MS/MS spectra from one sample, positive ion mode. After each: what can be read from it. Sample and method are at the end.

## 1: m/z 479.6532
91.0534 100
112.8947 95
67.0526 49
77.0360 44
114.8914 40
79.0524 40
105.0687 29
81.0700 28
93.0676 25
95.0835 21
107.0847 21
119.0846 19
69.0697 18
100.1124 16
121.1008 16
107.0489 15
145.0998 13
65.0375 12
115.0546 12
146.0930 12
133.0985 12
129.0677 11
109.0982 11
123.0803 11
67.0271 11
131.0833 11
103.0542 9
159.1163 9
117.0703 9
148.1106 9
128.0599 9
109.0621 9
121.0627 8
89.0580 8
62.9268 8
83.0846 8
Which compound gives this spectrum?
Low-mass fragments fit 146.0930 C5H12N3O2+, 123.0803 C8H11O+, 121.1008 C9H13+, 117.0703 C9H9+, 115.0546 C9H7+, 107.0489 C7H7O+, 103.0542 C8H7+, 100.1124 C6H14N+, 81.0700 C6H9+, 69.0697 C5H9+. Formula: undetermined. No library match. RT = 9.7 min

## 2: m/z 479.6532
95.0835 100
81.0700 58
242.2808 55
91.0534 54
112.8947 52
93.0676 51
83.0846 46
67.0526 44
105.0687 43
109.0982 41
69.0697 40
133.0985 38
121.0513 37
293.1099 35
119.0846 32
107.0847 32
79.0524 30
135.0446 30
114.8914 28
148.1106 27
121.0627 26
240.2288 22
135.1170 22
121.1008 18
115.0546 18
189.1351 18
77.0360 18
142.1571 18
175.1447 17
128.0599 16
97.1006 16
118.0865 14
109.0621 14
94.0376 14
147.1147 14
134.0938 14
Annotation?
Low-mass fragments fit 135.1170 C10H15+, 121.1008 C9H13+, 121.0513 C5H5N4+, 118.0865 C5H12NO2+, 115.0546 C9H7+, 81.0700 C6H9+, 69.0697 C5H9+. Formula: undetermined. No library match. RT = 9.7 min

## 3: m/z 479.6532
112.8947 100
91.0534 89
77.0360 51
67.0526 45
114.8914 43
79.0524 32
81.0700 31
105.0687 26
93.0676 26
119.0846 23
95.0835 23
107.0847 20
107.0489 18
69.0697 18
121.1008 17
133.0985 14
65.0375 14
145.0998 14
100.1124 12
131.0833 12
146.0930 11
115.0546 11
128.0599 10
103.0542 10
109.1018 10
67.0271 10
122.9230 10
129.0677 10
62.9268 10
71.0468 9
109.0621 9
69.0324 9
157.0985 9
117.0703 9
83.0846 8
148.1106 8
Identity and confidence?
Low-mass fragments fit 146.0930 C5H12N3O2+, 121.1008 C9H13+, 117.0703 C9H9+, 115.0546 C9H7+, 107.0489 C7H7O+, 103.0542 C8H7+, 100.1124 C6H14N+, 81.0700 C6H9+, 69.0697 C5H9+. Formula: undetermined. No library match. RT = 9.7 min

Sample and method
Organism listed for the study: Water
Material: drinking water passive sampler extract
Method: in-house method, reversed-phase LC-HRMS
Keywords: Network
